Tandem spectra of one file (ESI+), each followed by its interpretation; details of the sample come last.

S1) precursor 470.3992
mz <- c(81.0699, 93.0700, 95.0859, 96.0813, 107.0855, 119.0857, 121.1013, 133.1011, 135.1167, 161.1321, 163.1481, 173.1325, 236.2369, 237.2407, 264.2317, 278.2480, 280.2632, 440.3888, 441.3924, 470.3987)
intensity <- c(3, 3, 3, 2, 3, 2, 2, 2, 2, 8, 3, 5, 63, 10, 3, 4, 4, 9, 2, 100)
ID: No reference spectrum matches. Ranked ion formulas (unconfirmed): C31H52NO2+ (89% of fragment height). The first would be C31H51NO2 as [M+H]+. Assuming C31H52NO2+: peaks explained: 440.3888 C30H50NO+, 280.2632 C18H34NO+, 278.2480 C18H32NO+, 264.2317 C17H30NO+, 236.2369 C16H30N+, 173.1325 C13H17+, 163.1481 C12H19+, 161.1321 C12H17+, 107.0855 C8H11+, 95.0859 C7H11+, 93.0700 C7H9+, 81.0699 C6H9+. Neutral losses: CH2O to 440.3888. RT = 19.3 min

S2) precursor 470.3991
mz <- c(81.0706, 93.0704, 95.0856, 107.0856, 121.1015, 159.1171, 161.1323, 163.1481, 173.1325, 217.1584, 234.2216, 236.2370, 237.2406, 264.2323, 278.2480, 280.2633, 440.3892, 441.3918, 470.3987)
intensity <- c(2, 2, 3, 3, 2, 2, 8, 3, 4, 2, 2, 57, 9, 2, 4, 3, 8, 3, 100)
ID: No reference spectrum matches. Ranked ion formulas (unconfirmed): C31H52NO2+ (85% of fragment height). The first would be C31H51NO2 as [M+H]+. Assuming C31H52NO2+: peaks explained: 440.3892 C30H50NO+, 280.2633 C18H34NO+, 278.2480 C18H32NO+, 264.2323 C17H30NO+, 236.2370 C16H30N+, 173.1325 C13H17+, 163.1481 C12H19+, 161.1323 C12H17+, 107.0856 C8H11+, 95.0856 C7H11+. Neutral losses: CH2O to 440.3892. RT = 19.3 min

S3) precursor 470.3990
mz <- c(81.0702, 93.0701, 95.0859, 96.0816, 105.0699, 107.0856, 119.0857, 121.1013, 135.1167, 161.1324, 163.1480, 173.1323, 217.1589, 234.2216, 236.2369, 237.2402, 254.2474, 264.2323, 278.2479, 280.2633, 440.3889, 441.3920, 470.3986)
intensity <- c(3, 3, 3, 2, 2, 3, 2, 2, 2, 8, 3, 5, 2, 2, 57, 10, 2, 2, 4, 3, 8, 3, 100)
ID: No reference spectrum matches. Ranked ion formulas (unconfirmed): C31H52NO2+ (85% of fragment height). The first would be C31H51NO2 as [M+H]+. Assuming C31H52NO2+: fragments: 440.3889 C30H50NO+, 280.2633 C18H34NO+, 278.2479 C18H32NO+, 236.2369 C16H30N+, 173.1323 C13H17+, 163.1480 C12H19+, 161.1324 C12H17+, 107.0856 C8H11+, 95.0859 C7H11+, 93.0701 C7H9+, 81.0702 C6H9+. Neutral losses: CH2O to 440.3889. RT = 19.3 min

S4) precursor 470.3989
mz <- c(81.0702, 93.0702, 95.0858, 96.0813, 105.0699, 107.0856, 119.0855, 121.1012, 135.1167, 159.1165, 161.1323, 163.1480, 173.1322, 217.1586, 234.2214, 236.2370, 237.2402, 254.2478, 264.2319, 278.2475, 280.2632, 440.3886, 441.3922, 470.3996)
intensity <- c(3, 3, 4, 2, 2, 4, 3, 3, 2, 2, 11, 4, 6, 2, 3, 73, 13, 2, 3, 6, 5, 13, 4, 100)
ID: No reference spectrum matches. Ranked ion formulas (unconfirmed): C31H52NO2+ (88% of fragment height). The first would be C31H51NO2 as [M+H]+. Assuming C31H52NO2+: fragment formulas: 440.3886 C30H50NO+, 280.2632 C18H34NO+, 278.2475 C18H32NO+, 264.2319 C17H30NO+, 236.2370 C16H30N+, 173.1322 C13H17+, 163.1480 C12H19+, 161.1323 C12H17+, 107.0856 C8H11+, 95.0858 C7H11+, 93.0702 C7H9+, 81.0702 C6H9+. Neutral losses: CH2O to 440.3886. RT = 19.4 min

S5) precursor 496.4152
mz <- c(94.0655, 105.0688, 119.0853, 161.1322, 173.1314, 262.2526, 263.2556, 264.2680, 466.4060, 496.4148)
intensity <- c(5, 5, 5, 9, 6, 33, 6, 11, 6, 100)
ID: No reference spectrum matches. No confident formula. Neutral losses: CH2O to 466.4060. By mass alone: 173.1314 C13H17+, 161.1322 C12H17+, 119.0853 C9H11+, 94.0655 C6H8N+. RT = 19.6 min

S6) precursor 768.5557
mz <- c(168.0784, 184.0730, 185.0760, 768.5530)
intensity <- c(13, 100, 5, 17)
label <- c("C5H15NO3P+", "C5H15NO4P+", NA, "precursor")
ID: Ion C43H79NO8P+, likely [M+H]+ of C43H78NO8P; structure open. This scan alone may not settle the call. RT = 19.6 min

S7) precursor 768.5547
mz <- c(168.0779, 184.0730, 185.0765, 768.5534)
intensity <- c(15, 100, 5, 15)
label <- c("C5H15NO3P+", "C5H15NO4P+", NA, "precursor")
ID: Ion C43H79NO8P+, likely [M+H]+ of C43H78NO8P; structure open. Likely class: Glycerophospholipids. RT = 19.7 min

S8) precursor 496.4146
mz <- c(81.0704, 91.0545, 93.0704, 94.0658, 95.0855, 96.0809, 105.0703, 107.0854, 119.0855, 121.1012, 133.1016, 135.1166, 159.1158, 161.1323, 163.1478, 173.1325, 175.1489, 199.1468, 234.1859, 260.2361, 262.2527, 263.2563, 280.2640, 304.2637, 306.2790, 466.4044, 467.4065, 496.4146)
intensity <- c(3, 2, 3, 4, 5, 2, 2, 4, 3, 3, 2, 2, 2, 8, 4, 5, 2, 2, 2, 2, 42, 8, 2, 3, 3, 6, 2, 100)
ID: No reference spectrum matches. Ranked ion formulas (unconfirmed): C33H54NO2+ (85% of fragment height). Assuming C33H54NO2+: main product ions: 466.4044 C32H52NO+, 306.2790 C20H36NO+, 304.2637 C20H34NO+, 280.2640 C18H34NO+, 262.2527 C18H32N+, 234.1859 C15H24NO+, 199.1468 C15H19+, 173.1325 C13H17+, 163.1478 C12H19+, 161.1323 C12H17+, 159.1158 C12H15+, 133.1016 C10H13+, 119.0855 C9H11+, 107.0854 C8H11+, 105.0703 C8H9+, 96.0809 C6H10N+, 95.0855 C7H11+, 94.0658 C6H8N+, 93.0704 C7H9+, 91.0545 C7H7+, 81.0704 C6H9+. Neutral losses: CH2O to 466.4044. RT = 19.7 min

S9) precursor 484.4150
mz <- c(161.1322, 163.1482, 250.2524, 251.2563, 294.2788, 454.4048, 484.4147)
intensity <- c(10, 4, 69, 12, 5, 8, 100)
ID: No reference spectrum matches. Ranked ion formulas (unconfirmed): C32H54NO2+ (84% of fragment height). The first would be C32H53NO2 as [M+H]+. Assuming C32H54NO2+: peaks explained: 454.4048 C31H52NO+, 294.2788 C19H36NO+, 250.2524 C17H32N+, 163.1482 C12H19+, 161.1322 C12H17+. Neutral losses: CH2O to 454.4048. RT = 19.9 min

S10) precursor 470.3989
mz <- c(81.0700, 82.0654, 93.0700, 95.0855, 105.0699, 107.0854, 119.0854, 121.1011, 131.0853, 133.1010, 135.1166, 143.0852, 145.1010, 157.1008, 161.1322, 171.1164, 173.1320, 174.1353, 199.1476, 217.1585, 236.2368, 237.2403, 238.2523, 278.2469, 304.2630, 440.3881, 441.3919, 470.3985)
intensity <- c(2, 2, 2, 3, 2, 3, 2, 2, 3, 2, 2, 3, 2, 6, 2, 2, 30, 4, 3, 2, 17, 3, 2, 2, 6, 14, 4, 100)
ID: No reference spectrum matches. Ranked ion formulas (unconfirmed): C31H52NO2+ (87% of fragment height). The first would be C31H51NO2 as [M+H]+. Assuming C31H52NO2+: main product ions: 440.3881 C30H50NO+, 304.2630 C20H34NO+, 278.2469 C18H32NO+, 238.2523 C16H32N+, 236.2368 C16H30N+, 217.1585 C15H21O+, 199.1476 C15H19+, 173.1320 C13H17+, 171.1164 C13H15+, 161.1322 C12H17+, 157.1008 C12H13+, 145.1010 C11H13+, 143.0852 C11H11+, 133.1010 C10H13+, 131.0853 C10H11+, 119.0854 C9H11+, 107.0854 C8H11+, 105.0699 C8H9+, 95.0855 C7H11+, 93.0700 C7H9+, 82.0654 C5H8N+, 81.0700 C6H9+. Neutral losses: CH2O to 440.3881. RT = 20.0 min

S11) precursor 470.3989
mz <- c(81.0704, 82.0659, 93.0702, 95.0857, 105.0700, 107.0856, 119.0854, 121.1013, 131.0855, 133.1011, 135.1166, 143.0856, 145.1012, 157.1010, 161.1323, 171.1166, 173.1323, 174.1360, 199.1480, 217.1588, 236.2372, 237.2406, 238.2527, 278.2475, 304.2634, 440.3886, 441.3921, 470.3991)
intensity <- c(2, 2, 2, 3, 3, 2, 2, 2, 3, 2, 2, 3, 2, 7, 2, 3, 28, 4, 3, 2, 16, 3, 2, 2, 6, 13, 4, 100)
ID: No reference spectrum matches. Ranked ion formulas (unconfirmed): C31H52NO2+ (87% of fragment height). The first would be C31H51NO2 as [M+H]+. Assuming C31H52NO2+: fragment formulas: 440.3886 C30H50NO+, 304.2634 C20H34NO+, 278.2475 C18H32NO+, 238.2527 C16H32N+, 236.2372 C16H30N+, 217.1588 C15H21O+, 199.1480 C15H19+, 173.1323 C13H17+, 171.1166 C13H15+, 161.1323 C12H17+, 157.1010 C12H13+, 145.1012 C11H13+, 143.0856 C11H11+, 133.1011 C10H13+, 131.0855 C10H11+, 119.0854 C9H11+, 107.0856 C8H11+, 105.0700 C8H9+, 95.0857 C7H11+, 93.0702 C7H9+, 82.0659 C5H8N+, 81.0704 C6H9+. Neutral losses: CH2O to 440.3886. RT = 20.0 min

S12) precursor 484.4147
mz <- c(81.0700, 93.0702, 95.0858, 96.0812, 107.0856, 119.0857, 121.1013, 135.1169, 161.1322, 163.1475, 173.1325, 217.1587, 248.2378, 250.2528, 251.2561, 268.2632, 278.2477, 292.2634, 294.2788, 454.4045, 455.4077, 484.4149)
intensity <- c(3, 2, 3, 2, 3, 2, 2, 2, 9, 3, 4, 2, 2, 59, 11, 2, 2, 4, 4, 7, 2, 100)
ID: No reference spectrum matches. Ranked ion formulas (unconfirmed): C32H54NO2+ (89% of fragment height). The first would be C32H53NO2 as [M+H]+. Assuming C32H54NO2+: main product ions: 454.4045 C31H52NO+, 294.2788 C19H36NO+, 292.2634 C19H34NO+, 278.2477 C18H32NO+, 250.2528 C17H32N+, 173.1325 C13H17+, 163.1475 C12H19+, 161.1322 C12H17+, 107.0856 C8H11+, 95.0858 C7H11+, 81.0700 C6H9+. Neutral losses: CH2O to 454.4045. RT = 20.0 min

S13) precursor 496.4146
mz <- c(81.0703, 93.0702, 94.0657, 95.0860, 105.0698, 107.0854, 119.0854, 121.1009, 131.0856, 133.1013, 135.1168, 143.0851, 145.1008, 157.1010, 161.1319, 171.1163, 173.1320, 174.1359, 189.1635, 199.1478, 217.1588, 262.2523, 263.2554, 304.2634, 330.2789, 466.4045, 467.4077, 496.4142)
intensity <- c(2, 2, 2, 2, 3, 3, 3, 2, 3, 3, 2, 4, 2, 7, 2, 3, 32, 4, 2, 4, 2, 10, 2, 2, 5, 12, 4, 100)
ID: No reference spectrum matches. Ranked ion formulas (unconfirmed): C33H54NO2+ (91% of fragment height). Assuming C33H54NO2+: fragment formulas: 466.4045 C32H52NO+, 330.2789 C22H36NO+, 304.2634 C20H34NO+, 262.2523 C18H32N+, 217.1588 C15H21O+, 199.1478 C15H19+, 189.1635 C14H21+, 173.1320 C13H17+, 171.1163 C13H15+, 161.1319 C12H17+, 157.1010 C12H13+, 145.1008 C11H13+, 143.0851 C11H11+, 133.1013 C10H13+, 131.0856 C10H11+, 119.0854 C9H11+, 107.0854 C8H11+, 105.0698 C8H9+, 95.0860 C7H11+, 94.0657 C6H8N+, 93.0702 C7H9+, 81.0703 C6H9+. Neutral losses: CH2O to 466.4045. RT = 20.2 min

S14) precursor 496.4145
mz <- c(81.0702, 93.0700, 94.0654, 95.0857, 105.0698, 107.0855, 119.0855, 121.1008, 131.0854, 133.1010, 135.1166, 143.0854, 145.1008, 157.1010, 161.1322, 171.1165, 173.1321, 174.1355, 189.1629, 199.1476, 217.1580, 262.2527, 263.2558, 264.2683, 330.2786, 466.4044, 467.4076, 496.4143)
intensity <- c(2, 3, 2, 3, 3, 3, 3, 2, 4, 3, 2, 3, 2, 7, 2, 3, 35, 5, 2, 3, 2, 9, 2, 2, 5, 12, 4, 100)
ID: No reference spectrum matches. Ranked ion formulas (unconfirmed): C33H54NO2+ (90% of fragment height). Assuming C33H54NO2+: main product ions: 466.4044 C32H52NO+, 330.2786 C22H36NO+, 264.2683 C18H34N+, 262.2527 C18H32N+, 217.1580 C15H21O+, 199.1476 C15H19+, 189.1629 C14H21+, 173.1321 C13H17+, 171.1165 C13H15+, 161.1322 C12H17+, 157.1010 C12H13+, 145.1008 C11H13+, 143.0854 C11H11+, 133.1010 C10H13+, 131.0854 C10H11+, 119.0855 C9H11+, 107.0855 C8H11+, 105.0698 C8H9+, 95.0857 C7H11+, 94.0654 C6H8N+, 93.0700 C7H9+, 81.0702 C6H9+. Neutral losses: CH2O to 466.4044. RT = 20.2 min

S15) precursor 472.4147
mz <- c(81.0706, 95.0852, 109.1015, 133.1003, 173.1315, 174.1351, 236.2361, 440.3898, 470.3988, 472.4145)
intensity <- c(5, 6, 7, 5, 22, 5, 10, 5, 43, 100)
label <- c("C6H9+", "C7H11+", "C8H13+", "C10H13+", "C13H17+", NA, "C16H30N+", "C30H50NO+ (loss of CH4O)", NA, "precursor")
ID: Ion C31H54NO2+, likely [M+H]+ of C31H53NO2; structure open. RT = 20.3 min

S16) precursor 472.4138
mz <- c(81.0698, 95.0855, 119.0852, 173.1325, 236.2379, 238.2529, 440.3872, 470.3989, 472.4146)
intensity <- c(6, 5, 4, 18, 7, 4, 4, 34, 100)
label <- c("C6H9+", "C7H11+", "C9H11+", "C13H17+", "C16H30N+", "C16H32N+", "C30H50NO+ (loss of CH4O)", NA, "precursor")
ID: Ion C31H54NO2+, likely [M+H]+ of C31H53NO2; structure open. RT = 20.3 min

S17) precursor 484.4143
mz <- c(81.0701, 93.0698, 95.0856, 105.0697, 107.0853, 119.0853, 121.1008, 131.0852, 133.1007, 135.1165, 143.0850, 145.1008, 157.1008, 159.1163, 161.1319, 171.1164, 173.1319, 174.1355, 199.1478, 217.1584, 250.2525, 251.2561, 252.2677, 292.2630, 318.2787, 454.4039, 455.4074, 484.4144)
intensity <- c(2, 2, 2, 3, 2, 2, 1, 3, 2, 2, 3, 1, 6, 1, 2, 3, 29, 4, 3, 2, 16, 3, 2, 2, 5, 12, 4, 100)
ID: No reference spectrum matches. Ranked ion formulas (unconfirmed): C32H54NO2+ (87% of fragment height). The first would be C32H53NO2 as [M+H]+. Assuming C32H54NO2+: main product ions: 454.4039 C31H52NO+, 318.2787 C21H36NO+, 292.2630 C19H34NO+, 252.2677 C17H34N+, 250.2525 C17H32N+, 217.1584 C15H21O+, 199.1478 C15H19+, 173.1319 C13H17+, 171.1164 C13H15+, 161.1319 C12H17+, 159.1163 C12H15+, 157.1008 C12H13+, 145.1008 C11H13+, 143.0850 C11H11+, 133.1007 C10H13+, 131.0852 C10H11+, 119.0853 C9H11+, 107.0853 C8H11+, 105.0697 C8H9+, 95.0856 C7H11+, 93.0698 C7H9+, 81.0701 C6H9+. Neutral losses: CH2O to 454.4039. RT = 20.6 min

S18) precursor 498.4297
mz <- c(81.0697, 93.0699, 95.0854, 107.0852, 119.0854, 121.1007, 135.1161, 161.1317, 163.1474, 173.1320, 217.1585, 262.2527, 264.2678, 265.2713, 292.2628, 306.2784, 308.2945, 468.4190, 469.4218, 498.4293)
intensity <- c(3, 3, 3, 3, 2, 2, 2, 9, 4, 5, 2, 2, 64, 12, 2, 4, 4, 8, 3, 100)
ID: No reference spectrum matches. Ranked ion formulas (unconfirmed): C33H56NO2+ (88% of fragment height). Assuming C33H56NO2+: fragment formulas: 468.4190 C32H54NO+, 308.2945 C20H38NO+, 306.2784 C20H36NO+, 264.2678 C18H34N+, 173.1320 C13H17+, 163.1474 C12H19+, 161.1317 C12H17+, 107.0852 C8H11+, 95.0854 C7H11+, 81.0697 C6H9+. Neutral losses: CH2O to 468.4190. RT = 20.8 min

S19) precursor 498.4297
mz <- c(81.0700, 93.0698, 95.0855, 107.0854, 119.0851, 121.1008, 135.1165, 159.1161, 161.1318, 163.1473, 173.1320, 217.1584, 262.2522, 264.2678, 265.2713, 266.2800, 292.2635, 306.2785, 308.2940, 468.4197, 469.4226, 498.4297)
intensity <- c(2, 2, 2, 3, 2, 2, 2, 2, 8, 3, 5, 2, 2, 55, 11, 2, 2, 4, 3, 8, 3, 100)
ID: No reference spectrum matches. Ranked ion formulas (unconfirmed): C33H56NO2+ (85% of fragment height). Assuming C33H56NO2+: peaks explained: 468.4197 C32H54NO+, 308.2940 C20H38NO+, 306.2785 C20H36NO+, 264.2678 C18H34N+, 173.1320 C13H17+, 163.1473 C12H19+, 161.1318 C12H17+, 107.0854 C8H11+, 95.0855 C7H11+. Neutral losses: CH2O to 468.4197. RT = 20.8 min

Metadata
Organism or sample type: Dysidea (sponge)
Preparation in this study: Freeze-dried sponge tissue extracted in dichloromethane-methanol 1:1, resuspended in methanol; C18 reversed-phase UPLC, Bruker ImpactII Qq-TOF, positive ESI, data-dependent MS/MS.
Sample metadata: material: frozen sponge tissue; setting: Solomon Islands; extract: dichloromethane-methanol (1:1); method: C18 reversed phase, positive ESI, Bruker ImpactII Qq-TOF
Data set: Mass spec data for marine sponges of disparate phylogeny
Tags: Marine sponge, Natural products
MassIVE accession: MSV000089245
